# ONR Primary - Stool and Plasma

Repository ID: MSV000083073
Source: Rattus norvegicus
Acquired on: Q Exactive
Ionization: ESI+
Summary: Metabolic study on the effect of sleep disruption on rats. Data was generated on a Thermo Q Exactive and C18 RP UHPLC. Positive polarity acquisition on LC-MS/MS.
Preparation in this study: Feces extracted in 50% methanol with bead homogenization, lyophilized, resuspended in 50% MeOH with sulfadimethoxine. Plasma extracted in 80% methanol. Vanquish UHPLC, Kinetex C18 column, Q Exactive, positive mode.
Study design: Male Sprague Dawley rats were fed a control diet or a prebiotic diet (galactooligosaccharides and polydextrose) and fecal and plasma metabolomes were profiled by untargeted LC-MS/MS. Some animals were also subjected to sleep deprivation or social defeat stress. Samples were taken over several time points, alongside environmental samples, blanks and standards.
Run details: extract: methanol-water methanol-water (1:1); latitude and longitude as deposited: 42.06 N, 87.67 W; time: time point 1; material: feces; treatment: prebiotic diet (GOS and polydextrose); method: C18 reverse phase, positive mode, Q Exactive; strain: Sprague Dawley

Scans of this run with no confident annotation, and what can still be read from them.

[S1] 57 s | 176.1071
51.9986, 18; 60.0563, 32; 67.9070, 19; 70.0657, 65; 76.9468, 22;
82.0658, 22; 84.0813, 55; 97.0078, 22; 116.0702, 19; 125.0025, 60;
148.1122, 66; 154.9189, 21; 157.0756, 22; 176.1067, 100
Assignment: Best ion formula, uncertain: C11H14NO+. Estimated probability 0.77.
Assigned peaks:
  176.1067 C11H14NO+ (precursor)
  148.1122 C10H14N+ (CO lost)
  84.0813 C5H10N+ (C6H4O lost)
  82.0658 C5H8N+ (C6H6O lost)
  70.0657 C4H8N+ (C7H6O lost)

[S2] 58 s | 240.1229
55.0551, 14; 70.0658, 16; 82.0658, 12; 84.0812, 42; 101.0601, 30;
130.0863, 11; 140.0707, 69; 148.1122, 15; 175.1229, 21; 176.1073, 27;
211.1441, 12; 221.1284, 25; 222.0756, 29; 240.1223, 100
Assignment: Ion C12H18NO4+, likely [M+H]+ of C12H17NO4; structure open. Estimated probability 0.81.
Assigned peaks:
  240.1223 C12H18NO4+ (precursor)
  176.1073 C11H14NO+ (CH2O2 + H2O lost)
  148.1122 C10H14N+ (C2H4O4 lost)
  140.0707 C7H10NO2+ (C5H8O2 lost)
  130.0863 C6H12NO2+ (C6H6O2 lost)
  101.0601 C5H9O2+ (C7H9NO2 lost)
  84.0812 C5H10N+ (C7H8O4 lost)
  82.0658 C5H8N+ (C7H10O4 lost)
  70.0658 C4H8N+ (C8H10O4 lost)
  55.0551 C4H7+ (C8H11NO4 lost)

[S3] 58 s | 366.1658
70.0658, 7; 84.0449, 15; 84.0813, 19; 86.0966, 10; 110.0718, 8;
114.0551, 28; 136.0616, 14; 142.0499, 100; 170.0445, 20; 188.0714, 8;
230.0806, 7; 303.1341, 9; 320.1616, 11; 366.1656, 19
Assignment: Best ion formula, uncertain: C17H24N3O6+. A better scan would help confirm this. Estimated probability 0.72.
Assigned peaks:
  366.1656 C17H24N3O6+ (precursor)
  320.1616 C16H22N3O4+ (CH2O2 lost)
  303.1341 C16H19N2O4+ (CH5NO2 lost)
  230.0806 C13H12NO3+ (C4H12N2O3 lost)
  188.0714 C11H10NO2+ (C6H14N2O4 lost)
  170.0445 C7H8NO4+ (C10H16N2O2 lost)
  142.0499 C6H8NO3+
  136.0616 C4H10NO4+
  114.0551 C5H8NO2+
  110.0718 C5H8N3+
  86.0966 C5H12N+
  84.0813 C5H10N+
  84.0449 C4H6NO+
  70.0658 C4H8N+
Candidates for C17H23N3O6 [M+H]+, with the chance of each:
  Ala-Phe-Glu, CC(N)C(=O)NC(Cc1ccccc1)C(=O)NC(CCC(=O)O)C(=O)O 6%
  Phe-Ala-Glu, CC(NC(=O)C(N)Cc1ccccc1)C(=O)NC(CCC(=O)O)C(=O)O 5%
  something else 89%

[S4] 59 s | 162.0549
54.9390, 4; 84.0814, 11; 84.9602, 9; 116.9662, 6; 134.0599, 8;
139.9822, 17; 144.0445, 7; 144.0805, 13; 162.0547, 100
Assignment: Best ion formula, uncertain: C9H8NO2+.

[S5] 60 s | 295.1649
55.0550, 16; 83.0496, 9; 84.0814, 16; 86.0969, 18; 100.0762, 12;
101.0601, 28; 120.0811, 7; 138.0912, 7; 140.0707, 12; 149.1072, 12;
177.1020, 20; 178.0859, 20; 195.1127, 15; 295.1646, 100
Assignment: [M+H]+ of C15H22N2O4; probably Ile-Tyr, CCC(C)C(N)C(=O)NC(Cc1ccc(O)cc1)C(=O)O or a near isomer. A better scan would help confirm this. Estimated probability 0.74.
Assigned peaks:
  295.1646 C15H23N2O4+ (precursor)
  195.1127 C10H15N2O2+ (C5H8O2 lost)
  178.0859 C10H12NO2+ (C5H11NO2 lost)
  177.1020 C10H13N2O+ (C5H10O3 lost)
  149.1072 C9H13N2+ (C6H10O4 lost)
  140.0707 C7H10NO2+ (C8H13NO2 lost)
  138.0912 C8H12NO+ (C7H11NO3 lost)
  120.0811 C8H10N+ (C7H13NO4 lost)
  101.0601 C5H9O2+ (C10H14N2O2 lost)
  100.0762 C5H10NO+ (C10H13NO3 lost)
  86.0969 C5H12N+
  84.0814 C5H10N+
  83.0496 C5H7O+
  55.0550 C4H7+
Candidates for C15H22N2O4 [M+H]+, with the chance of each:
  Ile-Tyr, CCC(C)C(N)C(=O)NC(Cc1ccc(O)cc1)C(=O)O 35%
  H-Leu-Tyr-OH, CC(C)CC(N)C(=O)NC(Cc1ccc(O)cc1)C(=O)O 18%
  something else 47%

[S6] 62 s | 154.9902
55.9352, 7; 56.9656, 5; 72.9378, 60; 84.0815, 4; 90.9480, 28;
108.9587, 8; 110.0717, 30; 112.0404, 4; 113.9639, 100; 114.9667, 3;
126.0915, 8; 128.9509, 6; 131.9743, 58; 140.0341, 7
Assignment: Reads as inorganic or metal-containing ion. Estimated probability 0.80.

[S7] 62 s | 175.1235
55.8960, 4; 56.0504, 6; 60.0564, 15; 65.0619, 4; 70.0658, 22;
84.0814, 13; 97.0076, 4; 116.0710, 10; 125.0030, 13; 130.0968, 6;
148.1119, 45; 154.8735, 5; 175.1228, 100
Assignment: Ion C11H15N2+, likely [M+H]+ of C11H14N2; structure open. Estimated probability 0.82.
Assigned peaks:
  175.1228 C11H15N2+ (precursor)
  148.1119 C10H14N+ (HCN lost)
  84.0814 C5H10N+ (C6H5N lost)
  70.0658 C4H8N+ (C7H7N lost)
  56.0504 C3H6N+ (C8H9N lost)

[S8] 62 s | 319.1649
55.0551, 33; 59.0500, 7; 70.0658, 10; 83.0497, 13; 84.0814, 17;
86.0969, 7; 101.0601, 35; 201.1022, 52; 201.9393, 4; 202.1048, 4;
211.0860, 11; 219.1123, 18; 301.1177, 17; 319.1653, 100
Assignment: Ranked ion formulas (unconfirmed): C17H23N2O4+ (score 0.72, explains 75%). Top candidate: [M+H]+ of C17H22N2O4. Under C17H23N2O4+: main product ions: 219.1123 C12H15N2O2+, 201.1022 C12H13N2O+, 101.0601 C5H9O2+, 86.0969 C5H12N+, 84.0814 C5H10N+, 83.0497 C5H7O+, 70.0658 C4H8N+, 59.0500 C3H7O+, 55.0551 C4H7+. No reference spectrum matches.
